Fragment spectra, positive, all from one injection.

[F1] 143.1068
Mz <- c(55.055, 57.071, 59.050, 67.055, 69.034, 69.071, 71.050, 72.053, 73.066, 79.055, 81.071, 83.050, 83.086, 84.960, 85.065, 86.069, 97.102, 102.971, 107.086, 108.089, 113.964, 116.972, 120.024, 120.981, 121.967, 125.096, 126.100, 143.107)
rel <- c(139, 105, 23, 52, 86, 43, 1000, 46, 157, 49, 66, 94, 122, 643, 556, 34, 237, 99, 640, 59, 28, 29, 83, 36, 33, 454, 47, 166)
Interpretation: C8H15O2+; most likely C8H14O2 as [M+H]+. No structure assigned. RT = 53 s.
Peaks: 55.055 C4H7+ loss of C4H8O2 | 57.071 C4H9+ loss of C4H6O2 | 67.055 C5H7+ loss of C3H8O2 | 69.034 C4H5O+ loss of C4H10O | 69.071 C5H9+ loss of C3H6O2 | 71.050 C4H7O+ loss of C4H8O | 73.066 C4H9O+ loss of C4H6O | 79.055 C6H7+ loss of C2H8O2 | 81.071 C6H9+ loss of C2H6O2 | 83.050 C5H7O+ loss of C3H8O | 83.086 C6H11+ loss of C2H4O2 | 85.065 C5H9O+ loss of C3H6O | 97.102 C7H13+ loss of CH2O2 | 107.086 C8H11+ loss of 2 H2O | 125.096 C8H13O+ loss of H2O | 143.107 precursor

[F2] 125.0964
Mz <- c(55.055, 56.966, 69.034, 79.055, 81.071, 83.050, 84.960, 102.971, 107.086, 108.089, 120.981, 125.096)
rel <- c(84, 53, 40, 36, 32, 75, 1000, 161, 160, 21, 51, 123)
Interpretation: C8H13O+; most likely C8H12O as [M+H]+. No structure assigned. Some main peaks are unassigned, so the spectrum may be mixed. RT = 54 s

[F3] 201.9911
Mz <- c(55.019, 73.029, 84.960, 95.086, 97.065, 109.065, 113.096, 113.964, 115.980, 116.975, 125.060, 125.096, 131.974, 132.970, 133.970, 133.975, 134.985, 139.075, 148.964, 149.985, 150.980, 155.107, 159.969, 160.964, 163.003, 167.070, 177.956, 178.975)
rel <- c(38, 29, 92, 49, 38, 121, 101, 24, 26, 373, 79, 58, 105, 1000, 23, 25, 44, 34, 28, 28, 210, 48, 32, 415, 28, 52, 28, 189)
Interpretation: Likely inorganic or metal-containing ion. RT = 54 s

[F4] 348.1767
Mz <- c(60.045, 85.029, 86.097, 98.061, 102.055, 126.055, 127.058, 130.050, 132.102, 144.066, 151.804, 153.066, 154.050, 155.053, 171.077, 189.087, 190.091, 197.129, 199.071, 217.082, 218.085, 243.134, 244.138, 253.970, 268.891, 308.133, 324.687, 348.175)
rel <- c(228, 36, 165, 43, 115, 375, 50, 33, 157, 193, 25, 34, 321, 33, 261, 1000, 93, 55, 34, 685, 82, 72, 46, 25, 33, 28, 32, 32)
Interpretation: Tentatively Ser-Glu-Ile, CCC(C)C(NC(=O)C(CCC(=O)O)NC(=O)C(N)CO)C(=O)O or a related isomer (C14H25N3O7, [M+H]+). Likely class: Carboxylic acids and derivatives. RT = 55 s.
Peaks: 60.045 C2H6NO+ | 86.097 C5H12N+ | 98.061 C5H8NO+ | 102.055 C4H8NO2+ | 126.055 C6H8NO2+ | 132.102 C6H14NO2+ | 144.066 C6H10NO3+ | 154.050 C7H8NO3+ | 171.077 C7H11N2O3+ | 189.087 C7H13N2O4+ | 197.129 C10H17N2O2+ | 217.082 C8H13N2O5+ | 243.134 C11H19N2O4+ | 348.175 precursor
Chance of each structure for C14H25N3O7 [M+H]+: 0.24 Ser-Glu-Leu, CC(C)CC(NC(=O)C(CCC(=O)O)NC(=O)C(N)CO)C(=O)O | 0.07 Ser-Glu-Ile, CCC(C)C(NC(=O)C(CCC(=O)O)NC(=O)C(N)CO)C(=O)O | 0.69 something else

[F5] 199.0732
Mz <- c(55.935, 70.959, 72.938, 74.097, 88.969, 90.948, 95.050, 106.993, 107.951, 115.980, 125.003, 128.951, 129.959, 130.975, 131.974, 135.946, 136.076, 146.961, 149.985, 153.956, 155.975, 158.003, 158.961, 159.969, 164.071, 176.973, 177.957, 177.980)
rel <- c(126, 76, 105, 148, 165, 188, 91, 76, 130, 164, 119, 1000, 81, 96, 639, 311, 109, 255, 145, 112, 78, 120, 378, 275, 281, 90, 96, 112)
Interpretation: Likely calcium adduct ion: CaC5H16N2O2Na+. RT = 55 s

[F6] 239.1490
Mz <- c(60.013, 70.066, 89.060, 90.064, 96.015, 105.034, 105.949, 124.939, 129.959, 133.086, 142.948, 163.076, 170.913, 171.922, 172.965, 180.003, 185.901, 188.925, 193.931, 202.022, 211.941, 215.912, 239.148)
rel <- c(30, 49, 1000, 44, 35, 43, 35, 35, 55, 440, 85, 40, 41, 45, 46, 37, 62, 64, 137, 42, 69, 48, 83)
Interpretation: Ion formula probably C10H23O6+. May be an in-source fragment. RT = 56 s.
Peaks: 89.060 C4H9O2+ | 105.034 C7H5O+ | 133.086 C6H13O3+ | 239.148 precursor

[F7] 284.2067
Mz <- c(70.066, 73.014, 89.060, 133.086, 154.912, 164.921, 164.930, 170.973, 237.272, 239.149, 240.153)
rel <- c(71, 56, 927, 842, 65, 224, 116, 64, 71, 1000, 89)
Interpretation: [M+NH4]+ of C12H26O6; best candidate, uncertain: 3,6,9,12,15-Pentaoxaheptadecan-1-ol, CCOCCOCCOCCOCCOCCO. Likely class: Organooxygen compounds. RT = 58 s.
Peaks: 89.060 C4H9O2+ | 133.086 C6H13O3+ | 239.149 C10H23O6+ loss of C2H7N
Chance of each structure for C12H26O6 [M+NH4]+: 0.52 3,6,9,12,15-Pentaoxaheptadecan-1-ol, CCOCCOCCOCCOCCOCCO | 0.48 something else

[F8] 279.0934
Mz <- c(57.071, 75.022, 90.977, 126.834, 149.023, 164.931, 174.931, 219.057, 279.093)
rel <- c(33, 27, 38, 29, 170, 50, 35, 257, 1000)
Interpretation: Composition C18H16OP+; not identified further. RT = 59 s

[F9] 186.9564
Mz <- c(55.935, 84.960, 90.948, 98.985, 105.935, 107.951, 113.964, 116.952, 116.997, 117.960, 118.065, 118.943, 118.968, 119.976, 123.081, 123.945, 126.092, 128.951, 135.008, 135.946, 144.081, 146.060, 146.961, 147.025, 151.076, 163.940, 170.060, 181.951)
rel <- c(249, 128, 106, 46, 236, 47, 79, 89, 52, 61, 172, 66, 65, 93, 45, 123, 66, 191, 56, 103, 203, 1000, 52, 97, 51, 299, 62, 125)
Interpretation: Likely inorganic or metal-containing ion. RT = 60 s

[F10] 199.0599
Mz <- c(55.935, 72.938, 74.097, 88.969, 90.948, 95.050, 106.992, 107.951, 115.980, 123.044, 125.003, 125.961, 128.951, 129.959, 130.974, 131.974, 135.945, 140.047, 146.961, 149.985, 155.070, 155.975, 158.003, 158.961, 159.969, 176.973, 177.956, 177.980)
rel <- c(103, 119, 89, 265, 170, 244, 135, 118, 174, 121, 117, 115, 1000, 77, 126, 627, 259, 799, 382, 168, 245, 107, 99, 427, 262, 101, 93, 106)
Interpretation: C9H11O5+; most likely C9H10O5 as [M+H]+. No structure assigned. Some main peaks are unassigned, so the spectrum may be mixed. RT = 60 s

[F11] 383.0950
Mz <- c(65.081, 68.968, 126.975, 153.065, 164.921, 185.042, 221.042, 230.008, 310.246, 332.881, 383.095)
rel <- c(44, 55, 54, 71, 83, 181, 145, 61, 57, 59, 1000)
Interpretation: C15H20NaO10+; most likely C15H20O10 as [M+Na]+. No structure assigned. RT = 61 s

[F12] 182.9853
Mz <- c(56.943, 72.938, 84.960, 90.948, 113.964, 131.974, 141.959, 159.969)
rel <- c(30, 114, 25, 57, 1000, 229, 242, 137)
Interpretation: Likely inorganic or metal-containing ion. RT = 61 s

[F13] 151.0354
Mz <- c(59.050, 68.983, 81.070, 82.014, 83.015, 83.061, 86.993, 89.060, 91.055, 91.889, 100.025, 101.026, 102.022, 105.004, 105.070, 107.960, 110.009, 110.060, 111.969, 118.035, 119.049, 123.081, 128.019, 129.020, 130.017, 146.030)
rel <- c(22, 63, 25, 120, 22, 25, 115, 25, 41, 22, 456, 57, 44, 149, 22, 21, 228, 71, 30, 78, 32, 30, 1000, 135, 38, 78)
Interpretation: Likely magnesium adduct ion: MgC5H7N2O2+. RT = 63 s

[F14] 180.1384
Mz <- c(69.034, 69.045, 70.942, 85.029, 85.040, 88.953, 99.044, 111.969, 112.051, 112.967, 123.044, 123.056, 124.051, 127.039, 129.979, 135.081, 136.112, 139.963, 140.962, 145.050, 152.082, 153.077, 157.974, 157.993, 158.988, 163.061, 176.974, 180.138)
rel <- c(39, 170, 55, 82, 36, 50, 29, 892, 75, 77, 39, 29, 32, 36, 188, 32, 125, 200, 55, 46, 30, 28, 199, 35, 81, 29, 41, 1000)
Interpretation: Ion formula probably C11H18NO+. This spectrum alone may not be enough to confirm it. Some main peaks are unassigned, so the spectrum may be mixed. RT = 63 s

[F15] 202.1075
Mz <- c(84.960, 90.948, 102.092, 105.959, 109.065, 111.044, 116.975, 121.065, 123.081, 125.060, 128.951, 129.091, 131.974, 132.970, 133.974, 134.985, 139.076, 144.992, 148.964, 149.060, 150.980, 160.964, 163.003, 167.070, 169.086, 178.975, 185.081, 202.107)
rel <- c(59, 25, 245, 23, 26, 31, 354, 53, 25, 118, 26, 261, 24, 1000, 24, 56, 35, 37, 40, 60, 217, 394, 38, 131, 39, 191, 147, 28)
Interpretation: Composition C9H16NO4+; not identified further. Some main peaks are unassigned, so the spectrum may be mixed. RT = 64 s

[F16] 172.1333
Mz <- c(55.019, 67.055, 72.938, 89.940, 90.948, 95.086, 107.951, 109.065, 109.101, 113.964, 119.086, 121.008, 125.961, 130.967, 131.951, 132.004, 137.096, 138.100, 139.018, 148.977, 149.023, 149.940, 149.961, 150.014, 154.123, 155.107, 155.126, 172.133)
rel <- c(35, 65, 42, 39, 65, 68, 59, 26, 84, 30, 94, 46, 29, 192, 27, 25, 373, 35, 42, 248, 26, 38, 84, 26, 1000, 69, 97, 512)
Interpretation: [M+H]+ of C9H17NO2; probably gabapentin, NCC1(CC(=O)O)CCCCC1 or a near isomer. RT = 64 s.
Peaks: 67.055 C5H7+ | 95.086 C7H11+ loss of C2H7NO2 | 109.101 C8H13+ loss of CH5NO2 | 119.086 C9H11+ loss of 2 H2O + NH3 | 137.096 C9H13O+ loss of H2O + NH3 | 154.123 C9H16NO+ loss of H2O | 155.107 C9H15O2+ loss of NH3 | 172.133 precursor
Chance of each structure for C9H17NO2 [M+H]+: 0.41 gabapentin, NCC1(CC(=O)O)CCCCC1 | 0.59 something else

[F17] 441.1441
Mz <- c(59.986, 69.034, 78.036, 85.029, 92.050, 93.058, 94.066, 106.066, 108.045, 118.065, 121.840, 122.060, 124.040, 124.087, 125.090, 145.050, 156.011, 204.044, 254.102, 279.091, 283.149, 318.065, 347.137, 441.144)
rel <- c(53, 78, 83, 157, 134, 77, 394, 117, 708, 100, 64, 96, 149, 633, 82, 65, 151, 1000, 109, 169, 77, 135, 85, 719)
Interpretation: Likely Cc1cc(C)nc(NS(=O)(=O)c2ccc(NC3OC(CO)C(O)C(O)C3O)cc2)n1 (C18H24N4O7S, [M+H]+). Likely class: Benzene and substituted derivatives. RT = 65 s.
Peaks: 69.034 C4H5O+ | 85.029 C4H5O2+ | 92.050 C6H6N+ | 94.066 C6H8N+ | 106.066 C7H8N+ | 108.045 C6H6NO+ | 118.065 C8H8N+ | 122.060 C7H8NO+ | 124.040 C6H6NO2+ | 124.087 C6H10N3+ | 145.050 C6H9O4+ | 156.011 C6H6NO2S+ | 204.044 C6H10N3O3S+ | 283.149 C14H23N2O2S+ | 318.065 C12H16NO7S+ | 441.144 precursor
Chance of each structure for C18H24N4O7S [M+H]+: 0.72 Cc1cc(C)nc(NS(=O)(=O)c2ccc(NC3OC(CO)C(O)C(O)C3O)cc2)n1 | 0.28 something else

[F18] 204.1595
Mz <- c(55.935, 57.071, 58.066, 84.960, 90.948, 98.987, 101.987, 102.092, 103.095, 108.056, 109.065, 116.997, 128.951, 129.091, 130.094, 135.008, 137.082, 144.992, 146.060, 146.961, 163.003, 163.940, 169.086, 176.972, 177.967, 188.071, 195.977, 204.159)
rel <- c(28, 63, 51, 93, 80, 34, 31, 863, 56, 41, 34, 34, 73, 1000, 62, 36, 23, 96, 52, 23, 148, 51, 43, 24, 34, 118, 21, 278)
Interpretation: Ion formula probably C10H22NO3+. RT = 66 s.
Peaks: 57.071 C4H9+ | 58.066 C3H8N+ | 102.092 C5H12NO+ | 129.091 C7H13O2+ loss of C3H9NO | 204.159 precursor

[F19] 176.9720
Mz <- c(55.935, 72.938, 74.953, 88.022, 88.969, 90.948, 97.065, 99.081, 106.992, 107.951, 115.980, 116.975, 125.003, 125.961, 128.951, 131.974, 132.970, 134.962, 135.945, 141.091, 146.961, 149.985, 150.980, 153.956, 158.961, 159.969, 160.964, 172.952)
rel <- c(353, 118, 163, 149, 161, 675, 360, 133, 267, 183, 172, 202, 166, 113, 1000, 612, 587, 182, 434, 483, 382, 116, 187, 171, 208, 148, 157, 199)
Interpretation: Likely inorganic or metal-containing ion. RT = 66 s

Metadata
Source given for the study: Homo sapiens
Acquired on: Q Exactive
Study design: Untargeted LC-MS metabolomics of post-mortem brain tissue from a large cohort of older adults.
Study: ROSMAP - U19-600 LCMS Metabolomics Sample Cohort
